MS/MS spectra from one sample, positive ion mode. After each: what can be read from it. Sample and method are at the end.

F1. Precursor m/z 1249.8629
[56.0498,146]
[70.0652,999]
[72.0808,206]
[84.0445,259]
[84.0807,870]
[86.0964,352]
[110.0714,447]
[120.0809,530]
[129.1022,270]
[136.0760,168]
Low-mass fragments fit 120.0809 C8H10N+, 84.0807 C5H10N+, 70.0652 C4H8N+. Often a marker: 120.0809 (phenylalanine immonium), 84.0807 (lysine or pipecolate immonium), 70.0652 (proline immonium); isomers are possible. No confident formula. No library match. tR 4.9 min.

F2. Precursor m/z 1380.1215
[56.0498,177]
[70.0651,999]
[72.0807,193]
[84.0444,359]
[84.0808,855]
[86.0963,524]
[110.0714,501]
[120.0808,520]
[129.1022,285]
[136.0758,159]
Low-mass fragments fit 86.0963 C5H12N+, 84.0808 C5H10N+, 70.0651 C4H8N+. Often a marker: 86.0963 (leucine or isoleucine immonium), 84.0808 (lysine or pipecolate immonium), 70.0651 (proline immonium); isomers are possible. No confident formula. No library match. tR 4.9 min.

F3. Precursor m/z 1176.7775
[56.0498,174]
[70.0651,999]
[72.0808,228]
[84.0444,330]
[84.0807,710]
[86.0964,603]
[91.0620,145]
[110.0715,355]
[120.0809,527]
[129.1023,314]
Low-mass fragments fit 86.0964 C5H12N+, 84.0807 C5H10N+, 70.0651 C4H8N+. Often a marker: 86.0964 (leucine or isoleucine immonium), 84.0807 (lysine or pipecolate immonium), 70.0651 (proline immonium); isomers are possible. No confident formula. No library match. tR 4.9 min.

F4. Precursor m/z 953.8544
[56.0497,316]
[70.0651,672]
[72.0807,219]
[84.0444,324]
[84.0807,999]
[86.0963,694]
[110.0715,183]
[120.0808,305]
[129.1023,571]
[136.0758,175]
Low-mass fragments fit 86.0963 C5H12N+, 84.0807 C5H10N+, 70.0651 C4H8N+. Often a marker: 86.0963 (leucine or isoleucine immonium), 84.0807 (lysine or pipecolate immonium), 70.0651 (proline immonium); isomers are possible. No confident formula. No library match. tR 5.2 min.

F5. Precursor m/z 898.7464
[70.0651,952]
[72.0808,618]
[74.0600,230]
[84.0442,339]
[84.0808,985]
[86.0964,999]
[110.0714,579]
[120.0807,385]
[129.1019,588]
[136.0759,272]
Low-mass fragments fit 86.0964 C5H12N+, 84.0808 C5H10N+, 70.0651 C4H8N+. Often a marker: 86.0964 (leucine or isoleucine immonium), 84.0808 (lysine or pipecolate immonium), 70.0651 (proline immonium); isomers are possible. No confident formula. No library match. tR 5.2 min.

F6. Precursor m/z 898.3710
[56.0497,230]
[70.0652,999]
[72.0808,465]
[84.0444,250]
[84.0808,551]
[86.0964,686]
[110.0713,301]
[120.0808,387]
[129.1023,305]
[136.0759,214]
Low-mass fragments fit 86.0964 C5H12N+, 84.0808 C5H10N+, 70.0652 C4H8N+. Often a marker: 86.0964 (leucine or isoleucine immonium), 84.0808 (lysine or pipecolate immonium), 70.0652 (proline immonium); isomers are possible. No confident formula. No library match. tR 5.3 min.

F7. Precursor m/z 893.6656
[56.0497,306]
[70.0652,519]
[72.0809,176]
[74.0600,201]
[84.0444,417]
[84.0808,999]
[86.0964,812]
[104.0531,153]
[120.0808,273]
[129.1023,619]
Low-mass fragments fit 129.1023 C6H13N2O+, 86.0964 C5H12N+, 84.0808 C5H10N+. Often a marker: 86.0964 (leucine or isoleucine immonium), 84.0808 (lysine or pipecolate immonium); isomers are possible. No confident formula. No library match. tR 5.4 min.

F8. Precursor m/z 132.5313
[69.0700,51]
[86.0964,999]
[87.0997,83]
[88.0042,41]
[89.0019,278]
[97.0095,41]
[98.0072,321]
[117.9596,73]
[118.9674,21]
No confident formula. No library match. tR 6.9 min.

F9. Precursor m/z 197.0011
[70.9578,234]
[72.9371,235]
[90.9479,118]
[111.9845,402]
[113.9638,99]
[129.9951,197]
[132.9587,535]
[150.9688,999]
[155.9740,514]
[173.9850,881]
Reads as inorganic or metal-containing ion. Confidence 0.80. tR 7.3 min.

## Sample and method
Organism: Mus musculus
Acquired on: Q Exactive
Material: gallbladder
Extract: 70% methanol
Dataset: BAAT knockout mouse metabolome
MassIVE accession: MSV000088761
